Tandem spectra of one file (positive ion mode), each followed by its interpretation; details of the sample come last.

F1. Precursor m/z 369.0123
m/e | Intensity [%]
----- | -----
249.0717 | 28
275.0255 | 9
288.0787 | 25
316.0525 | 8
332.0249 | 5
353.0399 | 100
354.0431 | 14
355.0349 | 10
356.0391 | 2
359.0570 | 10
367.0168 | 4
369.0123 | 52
Reads as inorganic or metal-containing ion. This scan alone may not settle the call.

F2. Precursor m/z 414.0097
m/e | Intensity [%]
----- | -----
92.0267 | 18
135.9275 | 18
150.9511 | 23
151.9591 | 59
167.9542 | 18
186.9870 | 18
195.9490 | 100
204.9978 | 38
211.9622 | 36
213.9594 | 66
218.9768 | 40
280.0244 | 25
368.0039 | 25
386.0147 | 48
Neutral losses: CO to 386.0147, CH2O2 to 368.0039. Ranked ion formulas (unconfirmed): C10H14N3O11P2+ (score 0.68, explains 84%); C13H13NNaO11S+ (score 0.16, explains 84%). Top candidate: [M+H]+ of C10H13N3O11P2. Assuming C10H14N3O11P2+: fragment formulas: 386.0147 C9H14N3O10P2+, 368.0039 C9H12N3O9P2+, 280.0244 C7H12N3O5P2+, 204.9978 C6H5O8+. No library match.

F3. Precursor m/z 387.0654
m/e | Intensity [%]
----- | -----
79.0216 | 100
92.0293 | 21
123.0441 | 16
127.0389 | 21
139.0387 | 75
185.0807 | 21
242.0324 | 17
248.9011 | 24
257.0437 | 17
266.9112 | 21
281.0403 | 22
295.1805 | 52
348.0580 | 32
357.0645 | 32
Low-mass fragments fit 139.0387 C7H7O3+, 127.0389 C6H7O3+, 123.0441 C7H7O2+. Formula: undetermined. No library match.

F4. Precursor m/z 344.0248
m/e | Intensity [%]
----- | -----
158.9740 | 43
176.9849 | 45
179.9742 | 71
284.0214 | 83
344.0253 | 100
Reads as inorganic or metal-containing ion.

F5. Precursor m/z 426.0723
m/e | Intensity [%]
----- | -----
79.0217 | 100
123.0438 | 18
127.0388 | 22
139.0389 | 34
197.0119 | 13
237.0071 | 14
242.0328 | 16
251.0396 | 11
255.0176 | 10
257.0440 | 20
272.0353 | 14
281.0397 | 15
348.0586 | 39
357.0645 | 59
Low-mass fragments fit 139.0389 C7H7O3+, 127.0388 C6H7O3+, 123.0438 C7H7O2+. Formula: undetermined. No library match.

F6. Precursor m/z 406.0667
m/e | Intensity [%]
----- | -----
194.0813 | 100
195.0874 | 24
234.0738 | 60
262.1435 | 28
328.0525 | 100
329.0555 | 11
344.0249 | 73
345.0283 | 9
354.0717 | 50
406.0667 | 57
Formula: undetermined. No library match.

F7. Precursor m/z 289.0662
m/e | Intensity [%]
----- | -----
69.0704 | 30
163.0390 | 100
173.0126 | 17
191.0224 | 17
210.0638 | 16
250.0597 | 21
Low-mass fragments fit 69.0704 C5H9+. Ranked ion formulas (unconfirmed): C10H13N2O8+ (score 0.34, explains 60%). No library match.

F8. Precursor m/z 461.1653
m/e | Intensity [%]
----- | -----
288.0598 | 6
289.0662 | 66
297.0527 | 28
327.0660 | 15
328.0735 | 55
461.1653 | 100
Composition C20H29O12+; not identified further. This scan alone may not settle the call. Much of the strong signal is not assigned to this ion.

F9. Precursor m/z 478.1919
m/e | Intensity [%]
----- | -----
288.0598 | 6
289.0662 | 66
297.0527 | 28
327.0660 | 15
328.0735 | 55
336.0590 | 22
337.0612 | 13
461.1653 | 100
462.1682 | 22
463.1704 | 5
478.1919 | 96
Best ion formula, uncertain: C20H32NO12+. This scan alone may not settle the call.

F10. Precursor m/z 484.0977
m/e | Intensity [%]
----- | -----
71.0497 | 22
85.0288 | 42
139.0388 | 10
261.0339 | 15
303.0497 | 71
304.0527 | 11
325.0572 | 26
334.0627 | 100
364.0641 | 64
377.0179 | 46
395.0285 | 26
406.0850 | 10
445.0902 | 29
Low-mass fragments fit 139.0388 C7H7O3+, 85.0288 C4H5O2+. Formula: undetermined. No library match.

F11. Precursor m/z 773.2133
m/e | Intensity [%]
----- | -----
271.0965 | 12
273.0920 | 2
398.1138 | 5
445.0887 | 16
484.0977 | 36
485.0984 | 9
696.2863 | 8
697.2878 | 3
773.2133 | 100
Composition C33H41O21+; not identified further. This scan alone may not settle the call.

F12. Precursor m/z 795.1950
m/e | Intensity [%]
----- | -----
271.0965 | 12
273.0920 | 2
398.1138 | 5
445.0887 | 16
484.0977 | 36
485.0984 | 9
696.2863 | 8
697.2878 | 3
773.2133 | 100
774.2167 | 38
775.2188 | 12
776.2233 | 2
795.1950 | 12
Best ion formula, uncertain: C33H40NaO21+. Much of the strong signal is not assigned to this ion.

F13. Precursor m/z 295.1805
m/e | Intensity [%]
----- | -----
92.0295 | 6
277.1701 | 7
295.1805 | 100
[M+H]+ of C19H22N2O; best candidate, uncertain: cinchonine, C=CC1CN2CCC1CC2C(O)c1ccnc2ccccc12. Likely class: Quinolines and derivatives. This scan alone may not settle the call.
Structure candidates for C19H22N2O [M+H]+, most likely first: cinchonine, C=CC1CN2CCC1CC2C(O)c1ccnc2ccccc12 (0.58); C=CC=CCCN1CCC1C(O)c1ccnc2ccccc12 (0.05); C=CC=CN1CCCCC1C(O)c1ccnc2ccccc12 (0.04); other (0.33)
Peak formulas, by exact mass: 277.1701 C19H21N2+ (H2O lost); 295.1805 precursor

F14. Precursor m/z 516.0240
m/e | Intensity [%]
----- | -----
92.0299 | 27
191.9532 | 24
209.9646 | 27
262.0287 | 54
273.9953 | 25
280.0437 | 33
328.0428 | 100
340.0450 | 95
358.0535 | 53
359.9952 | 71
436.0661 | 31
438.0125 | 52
Ranked ion formulas (unconfirmed): C22H16NO10P2+ (score 0.10, explains 94%). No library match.

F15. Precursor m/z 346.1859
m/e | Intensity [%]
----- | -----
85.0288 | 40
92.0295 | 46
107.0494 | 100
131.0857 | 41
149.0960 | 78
[M+NH4]+ of C16H24O7; a weak lead is CC(O)CCc1ccc(OC2OC(CO)C(O)C(O)C2O)cc1 or something close to it.
Structure candidates for C16H24O7 [M+NH4]+, most likely first: Rhododendrin, CC(CCc1ccc(O)cc1)OC1OC(CO)C(O)C(O)C1O (0.30); CC(O)CCc1ccc(OC2OC(CO)C(O)C(O)C2O)cc1 (0.24); other (0.46)
Peak formulas, by exact mass: 85.0288 C4H5O2+; 107.0494 C7H7O+; 131.0857 C10H11+; 149.0960 C10H13O+

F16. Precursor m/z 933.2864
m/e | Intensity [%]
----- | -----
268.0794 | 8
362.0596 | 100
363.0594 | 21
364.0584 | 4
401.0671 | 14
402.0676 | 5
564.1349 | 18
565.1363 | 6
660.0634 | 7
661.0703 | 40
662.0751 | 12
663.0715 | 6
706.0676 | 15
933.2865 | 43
Composition C40H53O25+; not identified further. This scan alone may not settle the call.

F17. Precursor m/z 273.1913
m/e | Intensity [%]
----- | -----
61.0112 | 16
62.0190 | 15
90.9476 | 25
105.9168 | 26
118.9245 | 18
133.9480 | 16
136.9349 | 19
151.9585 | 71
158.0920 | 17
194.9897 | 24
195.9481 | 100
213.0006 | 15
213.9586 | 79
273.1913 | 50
Low-mass fragments fit 158.0920 C6H12N3O2+. Formula: undetermined. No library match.

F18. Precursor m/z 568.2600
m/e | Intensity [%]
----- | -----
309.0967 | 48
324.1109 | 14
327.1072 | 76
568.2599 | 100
Composition C24H42NO14+; not identified further. This scan alone may not settle the call.

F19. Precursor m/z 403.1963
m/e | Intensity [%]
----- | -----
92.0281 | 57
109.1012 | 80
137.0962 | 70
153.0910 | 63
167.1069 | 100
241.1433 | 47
Best ion formula, uncertain: C19H31O9+.
Peak formulas, by exact mass: 109.1012 C8H13+; 137.0962 C9H13O+; 153.0910 C9H13O2+; 167.1069 C10H15O2+; 241.1433 C13H21O4+

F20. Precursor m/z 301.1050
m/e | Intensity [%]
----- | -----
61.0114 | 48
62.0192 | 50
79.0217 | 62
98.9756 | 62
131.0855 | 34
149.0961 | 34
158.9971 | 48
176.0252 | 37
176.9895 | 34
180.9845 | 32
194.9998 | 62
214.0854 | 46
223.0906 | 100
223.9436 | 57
Low-mass fragments fit 149.0961 C10H13O+, 131.0855 C10H11+. Formula: undetermined. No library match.

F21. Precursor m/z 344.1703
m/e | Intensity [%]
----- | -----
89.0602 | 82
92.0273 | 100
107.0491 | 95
Composition C16H26NO7+; not identified further. This scan alone may not settle the call.
Peak formulas, by exact mass: 89.0602 C4H9O2+; 107.0491 C7H7O+

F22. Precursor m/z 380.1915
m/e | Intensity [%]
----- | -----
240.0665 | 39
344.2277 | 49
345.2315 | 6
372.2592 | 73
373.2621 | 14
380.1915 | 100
Composition C16H30NO9+; not identified further. This scan alone may not settle the call. Much of the strong signal is not assigned to this ion.

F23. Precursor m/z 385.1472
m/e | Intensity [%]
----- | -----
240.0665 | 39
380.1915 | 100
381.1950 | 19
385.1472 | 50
Composition C16H26NaO9+; not identified further. Another ion of the same compound would help confirm this. Much of the strong signal is not assigned to this ion.

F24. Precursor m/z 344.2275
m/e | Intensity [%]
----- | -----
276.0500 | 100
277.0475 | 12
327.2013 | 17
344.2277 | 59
Best ion formula, uncertain: C14H34NO8+. This scan alone may not settle the call. Much of the strong signal is not assigned to this ion.

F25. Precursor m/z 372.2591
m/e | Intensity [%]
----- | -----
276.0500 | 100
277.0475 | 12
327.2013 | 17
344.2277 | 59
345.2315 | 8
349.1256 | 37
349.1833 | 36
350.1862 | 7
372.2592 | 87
Neutral losses: C2H4 to 344.2277, C2H7N to 327.2013. Formula: undetermined. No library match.

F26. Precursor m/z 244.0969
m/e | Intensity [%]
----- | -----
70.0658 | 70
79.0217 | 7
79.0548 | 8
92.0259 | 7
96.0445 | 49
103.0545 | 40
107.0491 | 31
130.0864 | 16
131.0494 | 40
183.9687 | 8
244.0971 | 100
Best ion formula, uncertain: C14H14NO3+.
Structure candidates for C14H14NO3 [M]+, most likely first: 2-(3-hydroxypyridin-1-ium-1-yl)-3-phenylpropanoate, O=C(O)C(Cc1ccccc1)[n+]1cccc(O)c1 (0.30); other (0.70)
Peak formulas, by exact mass: 70.0658 C4H8N+; 79.0548 C6H7+; 96.0445 C5H6NO+; 103.0545 C8H7+; 107.0491 C7H7O+; 131.0494 C9H7O+; 244.0971 precursor

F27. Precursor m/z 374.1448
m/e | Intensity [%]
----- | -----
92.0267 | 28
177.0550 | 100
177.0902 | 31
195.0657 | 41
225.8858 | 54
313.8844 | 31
Best ion formula, uncertain: C16H24NO9+.
Structure candidates for C16H20O9 [M+NH4]+, most likely first: Feruloyl Hexoside, COc1cc(C=CC(=O)OC2OC(CO)C(O)C(O)C2O)ccc1O (0.28); COc1cc(C=CC(=O)O)ccc1OC1OC(CO)C(O)C(O)C1O (0.04); other (0.68)
Peak formulas, by exact mass: 177.0550 C10H9O3+; 177.0902 C11H13O2+; 195.0657 C10H11O4+

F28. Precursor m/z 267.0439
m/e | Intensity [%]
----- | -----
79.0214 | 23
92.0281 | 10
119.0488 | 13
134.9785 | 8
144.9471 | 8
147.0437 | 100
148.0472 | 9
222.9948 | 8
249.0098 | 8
Low-mass fragments fit 119.0488 C8H7O+. Ranked ion formulas (unconfirmed): C11H11N2O4S+ (score 0.22, explains 59%). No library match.

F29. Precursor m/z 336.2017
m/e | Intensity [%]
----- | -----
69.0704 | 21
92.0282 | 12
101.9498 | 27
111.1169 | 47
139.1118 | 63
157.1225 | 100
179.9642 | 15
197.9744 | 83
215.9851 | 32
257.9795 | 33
Ion C15H30NO7+, likely [M+NH4]+ of C15H26O7; structure open.
Peak formulas, by exact mass: 69.0704 C5H9+; 111.1169 C8H15+; 139.1118 C9H15O+; 157.1225 C9H17O2+
